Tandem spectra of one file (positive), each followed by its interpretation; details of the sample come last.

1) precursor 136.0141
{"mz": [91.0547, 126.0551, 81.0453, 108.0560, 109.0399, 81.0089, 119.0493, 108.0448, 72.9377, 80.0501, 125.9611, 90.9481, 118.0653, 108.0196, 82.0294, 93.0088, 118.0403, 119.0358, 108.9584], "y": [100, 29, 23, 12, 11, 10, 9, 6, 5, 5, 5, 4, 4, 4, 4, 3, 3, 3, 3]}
Best ion formula, uncertain: C5H2N3O2+. Another ion of the same compound would help confirm this. Eluted at 2.3 min.

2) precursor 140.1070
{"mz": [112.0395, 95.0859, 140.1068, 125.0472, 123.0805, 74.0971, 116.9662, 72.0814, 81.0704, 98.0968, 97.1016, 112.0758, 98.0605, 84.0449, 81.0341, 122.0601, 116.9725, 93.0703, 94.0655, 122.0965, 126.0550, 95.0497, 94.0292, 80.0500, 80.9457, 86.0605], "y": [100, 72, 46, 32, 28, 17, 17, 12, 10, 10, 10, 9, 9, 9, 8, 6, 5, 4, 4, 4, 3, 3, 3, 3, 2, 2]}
C8H14NO+; most likely C8H13NO as [M+H]+. No structure assigned. (p = 0.83). Eluted at 2.3 min.
Peak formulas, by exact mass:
- 72.0814: C4H10N+
- 74.0971: C4H12N+
- 81.0341: C5H5O+
- 81.0704: C6H9+
- 84.0449: C4H6NO+
- 93.0703: C7H9+
- 95.0859: C7H11+
- 97.1016: C7H13+
- 98.0605: C5H8NO+
- 98.0968: C6H12N+
- 112.0758: C6H10NO+
- 123.0805: C8H11O+
- 140.1068: C8H14NO+ (precursor)

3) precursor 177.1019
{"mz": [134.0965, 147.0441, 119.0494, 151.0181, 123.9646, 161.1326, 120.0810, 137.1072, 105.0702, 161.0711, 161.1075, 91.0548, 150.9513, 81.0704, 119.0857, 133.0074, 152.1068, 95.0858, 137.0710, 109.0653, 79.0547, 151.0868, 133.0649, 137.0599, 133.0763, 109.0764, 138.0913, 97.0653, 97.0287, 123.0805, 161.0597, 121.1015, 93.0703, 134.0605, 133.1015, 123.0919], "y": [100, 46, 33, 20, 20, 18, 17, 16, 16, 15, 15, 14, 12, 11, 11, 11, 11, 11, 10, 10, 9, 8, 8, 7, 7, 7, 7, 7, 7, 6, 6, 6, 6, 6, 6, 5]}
C10H13N2O+; most likely C10H12N2O as [M+H]+. No structure assigned. This scan alone may not settle the call. (p = 0.78). Eluted at 2.4 min.
Peak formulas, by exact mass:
- 79.0547: C6H7+
- 81.0704: C6H9+
- 91.0548: C7H7+
- 93.0703: C7H9+
- 95.0858: C7H11+
- 97.0653: C6H9O+
- 105.0702: C8H9+
- 109.0653: C7H9O+
- 109.0764: C6H9N2+
- 119.0494: C8H7O+
- 119.0857: C9H11+
- 120.0810: C8H10N+
- 121.1015: C9H13+
- 123.0805: C8H11O+
- 123.0919: C7H11N2+
- 133.0649: C9H9O+
- 133.0763: C8H9N2+
- 134.0605: C8H8NO+
- 134.0965: C9H12N+
- 137.0710: C7H9N2O+
- 138.0913: C8H12NO+
- 151.0868: C8H11N2O+
- 161.0711: C9H9N2O+

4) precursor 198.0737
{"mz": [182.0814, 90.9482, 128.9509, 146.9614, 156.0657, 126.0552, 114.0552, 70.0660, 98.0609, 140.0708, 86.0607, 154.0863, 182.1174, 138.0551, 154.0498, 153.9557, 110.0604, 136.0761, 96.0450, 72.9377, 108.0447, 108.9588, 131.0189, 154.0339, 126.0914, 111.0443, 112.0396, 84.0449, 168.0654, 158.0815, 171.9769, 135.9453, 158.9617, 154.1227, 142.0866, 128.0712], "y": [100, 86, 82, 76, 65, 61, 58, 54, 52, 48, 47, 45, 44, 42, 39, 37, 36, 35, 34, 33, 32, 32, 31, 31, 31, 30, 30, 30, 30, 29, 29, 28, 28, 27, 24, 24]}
Best ion formula, uncertain: C7H13NNaO4+. This scan alone may not settle the call. Eluted at 2.4 min.

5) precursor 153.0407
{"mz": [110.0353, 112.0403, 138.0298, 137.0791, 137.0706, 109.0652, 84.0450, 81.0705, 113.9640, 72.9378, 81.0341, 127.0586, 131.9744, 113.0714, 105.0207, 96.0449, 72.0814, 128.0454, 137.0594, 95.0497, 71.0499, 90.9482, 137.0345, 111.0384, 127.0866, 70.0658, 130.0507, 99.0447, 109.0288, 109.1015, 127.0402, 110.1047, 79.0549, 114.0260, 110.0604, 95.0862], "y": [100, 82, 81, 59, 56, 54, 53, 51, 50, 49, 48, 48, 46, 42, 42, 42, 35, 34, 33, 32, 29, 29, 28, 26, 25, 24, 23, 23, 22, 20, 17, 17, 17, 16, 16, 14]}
C5H5N4O2+; most likely C5H4N4O2 as [M+H]+. No structure assigned. Much of the strong signal is not assigned to this ion. Eluted at 2.4 min.

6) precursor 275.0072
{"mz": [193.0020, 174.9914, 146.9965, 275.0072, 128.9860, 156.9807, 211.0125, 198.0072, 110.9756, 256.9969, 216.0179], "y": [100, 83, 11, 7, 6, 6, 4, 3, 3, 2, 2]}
Likely metal adduct ion. (p = 0.89). Eluted at 2.4 min.

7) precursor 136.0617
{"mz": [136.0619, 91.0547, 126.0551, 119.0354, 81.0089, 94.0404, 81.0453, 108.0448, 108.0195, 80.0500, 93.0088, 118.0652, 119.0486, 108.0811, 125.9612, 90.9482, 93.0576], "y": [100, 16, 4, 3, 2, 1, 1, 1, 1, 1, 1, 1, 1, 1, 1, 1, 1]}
The ion is C5H6N5+. Eluted at 2.4 min.

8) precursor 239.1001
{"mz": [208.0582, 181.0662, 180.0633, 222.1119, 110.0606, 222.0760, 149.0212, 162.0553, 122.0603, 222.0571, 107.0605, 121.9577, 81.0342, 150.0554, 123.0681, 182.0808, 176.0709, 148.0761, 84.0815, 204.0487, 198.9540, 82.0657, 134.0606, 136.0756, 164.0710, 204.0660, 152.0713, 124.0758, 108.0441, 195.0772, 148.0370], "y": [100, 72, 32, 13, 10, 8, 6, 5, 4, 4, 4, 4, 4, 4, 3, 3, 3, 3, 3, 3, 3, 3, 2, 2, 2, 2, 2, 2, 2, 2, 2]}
C9H16N2NaO4+; most likely C9H16N2O4 as [M+Na]+. No structure assigned. Another ion of the same compound would help confirm this. (p = 0.81). Eluted at 2.4 min.
Peak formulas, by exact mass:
- 110.0606: C6H8NO+
- 122.0603: C7H8NO+
- 149.0212: C6H6NaO3+
- 162.0553: C9H8NO2+
- 180.0633: C7H11NNaO3+
- 208.0582: C8H11NNaO4+

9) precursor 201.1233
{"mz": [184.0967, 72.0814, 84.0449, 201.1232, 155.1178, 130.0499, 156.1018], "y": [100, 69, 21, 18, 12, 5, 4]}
C9H17N2O3+; most likely C9H16N2O3 as [M+H]+. No structure assigned. (p = 0.75). Eluted at 2.4 min.
Chance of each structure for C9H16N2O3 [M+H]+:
- 2-amino-5-oxo-5-pyrrolidin-1-ylpentanoic acid, NC(CCC(=O)N1CCCC1)C(=O)O (in silico) (0.19)
- none of these (0.81)
Peak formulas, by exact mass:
- 72.0814: C4H10N+
- 84.0449: C4H6NO+
- 130.0499: C5H8NO3+
- 155.1178: C8H15N2O+
- 184.0967: C9H14NO3+
- 201.1232: C9H17N2O3+ (precursor)

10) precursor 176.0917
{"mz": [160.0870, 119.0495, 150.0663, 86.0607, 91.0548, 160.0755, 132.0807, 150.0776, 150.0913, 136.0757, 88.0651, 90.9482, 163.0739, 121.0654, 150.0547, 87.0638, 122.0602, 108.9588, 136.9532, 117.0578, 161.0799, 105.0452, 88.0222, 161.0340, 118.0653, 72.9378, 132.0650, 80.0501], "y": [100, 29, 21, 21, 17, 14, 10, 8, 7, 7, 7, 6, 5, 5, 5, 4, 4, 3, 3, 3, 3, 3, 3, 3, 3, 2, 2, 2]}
Best ion formula, uncertain: C7H14NO4+. Much of the strong signal is not assigned to this ion. Eluted at 2.5 min.

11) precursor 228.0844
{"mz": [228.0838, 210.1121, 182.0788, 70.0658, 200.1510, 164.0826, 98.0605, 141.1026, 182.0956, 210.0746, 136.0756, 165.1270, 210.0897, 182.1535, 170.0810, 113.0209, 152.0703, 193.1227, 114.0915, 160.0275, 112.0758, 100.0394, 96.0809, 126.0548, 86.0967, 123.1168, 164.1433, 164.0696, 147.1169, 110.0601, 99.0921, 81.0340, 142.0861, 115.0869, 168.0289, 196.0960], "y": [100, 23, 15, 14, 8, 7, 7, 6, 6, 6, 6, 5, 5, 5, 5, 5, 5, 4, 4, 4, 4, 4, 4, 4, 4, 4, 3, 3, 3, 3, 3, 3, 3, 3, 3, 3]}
The ion is C8H15NNaO5+. Another ion of the same compound would help confirm this. Eluted at 2.5 min.

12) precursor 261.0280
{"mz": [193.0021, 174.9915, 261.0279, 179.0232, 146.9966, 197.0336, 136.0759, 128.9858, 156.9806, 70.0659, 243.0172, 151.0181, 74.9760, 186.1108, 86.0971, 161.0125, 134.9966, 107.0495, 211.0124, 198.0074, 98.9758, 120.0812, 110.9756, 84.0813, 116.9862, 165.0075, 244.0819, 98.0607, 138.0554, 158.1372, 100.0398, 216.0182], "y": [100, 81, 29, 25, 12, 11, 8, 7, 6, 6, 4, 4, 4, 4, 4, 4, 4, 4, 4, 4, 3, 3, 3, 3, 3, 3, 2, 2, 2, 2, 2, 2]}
Likely metal adduct ion. (p = 0.76). Eluted at 2.5 min.

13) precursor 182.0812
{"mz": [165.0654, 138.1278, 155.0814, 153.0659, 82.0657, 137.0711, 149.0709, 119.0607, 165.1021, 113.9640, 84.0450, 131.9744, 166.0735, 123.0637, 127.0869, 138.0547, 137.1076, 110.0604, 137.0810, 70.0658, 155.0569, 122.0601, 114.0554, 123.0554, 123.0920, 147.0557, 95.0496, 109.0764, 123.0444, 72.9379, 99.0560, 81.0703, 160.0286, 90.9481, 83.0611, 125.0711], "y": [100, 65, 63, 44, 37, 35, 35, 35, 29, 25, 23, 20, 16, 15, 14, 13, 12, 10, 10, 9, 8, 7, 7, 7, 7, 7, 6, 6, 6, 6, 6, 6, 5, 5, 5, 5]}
Best ion formula, uncertain: C9H12NO3+. Much of the strong signal is not assigned to this ion. Eluted at 2.5 min.

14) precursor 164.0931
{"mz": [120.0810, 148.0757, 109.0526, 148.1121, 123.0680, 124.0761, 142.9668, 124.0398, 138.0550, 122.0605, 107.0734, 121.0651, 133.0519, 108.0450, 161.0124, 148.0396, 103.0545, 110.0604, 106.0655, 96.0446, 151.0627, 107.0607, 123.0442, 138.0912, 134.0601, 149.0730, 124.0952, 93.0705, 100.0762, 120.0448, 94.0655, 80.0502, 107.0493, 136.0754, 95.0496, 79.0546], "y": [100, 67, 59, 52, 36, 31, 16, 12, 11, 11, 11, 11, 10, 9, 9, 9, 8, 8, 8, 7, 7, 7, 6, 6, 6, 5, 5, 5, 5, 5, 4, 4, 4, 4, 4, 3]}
The ion is C7H10N5+. This scan alone may not settle the call. Much of the strong signal is not assigned to this ion. Eluted at 2.5 min.

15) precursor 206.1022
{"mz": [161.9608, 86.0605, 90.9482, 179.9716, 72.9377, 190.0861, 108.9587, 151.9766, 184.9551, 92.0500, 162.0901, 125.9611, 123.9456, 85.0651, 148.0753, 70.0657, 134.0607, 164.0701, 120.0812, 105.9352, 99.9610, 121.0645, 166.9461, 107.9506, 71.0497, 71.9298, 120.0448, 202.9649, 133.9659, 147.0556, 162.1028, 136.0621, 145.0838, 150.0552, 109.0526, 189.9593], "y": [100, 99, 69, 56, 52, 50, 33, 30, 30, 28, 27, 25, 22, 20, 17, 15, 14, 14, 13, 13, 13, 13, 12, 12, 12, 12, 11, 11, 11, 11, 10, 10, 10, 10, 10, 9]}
The ion is C8H16NO5+. This scan alone may not settle the call. Much of the strong signal is not assigned to this ion. Eluted at 2.5 min.

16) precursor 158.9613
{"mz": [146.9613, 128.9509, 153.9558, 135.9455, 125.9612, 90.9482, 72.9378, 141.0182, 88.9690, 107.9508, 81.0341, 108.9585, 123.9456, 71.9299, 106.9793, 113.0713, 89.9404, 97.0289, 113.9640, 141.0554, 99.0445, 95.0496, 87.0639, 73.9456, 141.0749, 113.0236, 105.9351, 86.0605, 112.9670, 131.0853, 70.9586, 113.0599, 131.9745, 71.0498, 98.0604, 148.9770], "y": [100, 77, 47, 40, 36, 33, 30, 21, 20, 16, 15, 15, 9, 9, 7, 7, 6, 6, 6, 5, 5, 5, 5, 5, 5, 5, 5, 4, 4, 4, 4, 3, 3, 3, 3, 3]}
Likely inorganic or metal-containing ion. (p = 0.80). Eluted at 2.6 min.

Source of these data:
Species: Streptomyces scabies
MS platform: Q Exactive
Extract: methanol
Medium: MYM
Genotype: wild type
Study: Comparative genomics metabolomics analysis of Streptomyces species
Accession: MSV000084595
